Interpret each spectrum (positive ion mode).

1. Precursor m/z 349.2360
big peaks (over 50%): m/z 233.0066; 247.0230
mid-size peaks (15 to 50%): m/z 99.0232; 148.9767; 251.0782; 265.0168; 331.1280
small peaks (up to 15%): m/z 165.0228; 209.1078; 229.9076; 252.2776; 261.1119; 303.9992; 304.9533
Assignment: Best ion formula, uncertain: C21H33O4+. Some main peaks are unassigned, so the spectrum may be mixed. Retention time: 151 s.

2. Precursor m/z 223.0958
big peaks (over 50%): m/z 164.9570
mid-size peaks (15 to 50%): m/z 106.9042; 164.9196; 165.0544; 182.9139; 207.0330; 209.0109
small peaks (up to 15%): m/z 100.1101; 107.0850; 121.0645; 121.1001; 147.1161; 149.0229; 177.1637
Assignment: Best ion formula, uncertain: C12H15O4+. The call may need more than this one scan. Some main peaks are unassigned, so the spectrum may be mixed. Retention time: 154 s.

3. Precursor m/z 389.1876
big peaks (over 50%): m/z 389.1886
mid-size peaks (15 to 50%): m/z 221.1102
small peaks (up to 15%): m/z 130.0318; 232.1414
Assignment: Best ion formula, uncertain: C21H29N2O3S+. (p = 0.68). Retention time: 199 s.

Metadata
Source: Mus musculus
MS platform: LTQ Orbitrap Velos
Strain: C57BL/6J
Extract: MPLEx chloroform/methanol, lipid phase
Treatment: mock (PBS)
Time: 6 days
Material: brain cortex
Method: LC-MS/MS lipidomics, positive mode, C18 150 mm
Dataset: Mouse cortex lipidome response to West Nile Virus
Tags: omics, lipidomics, WNV
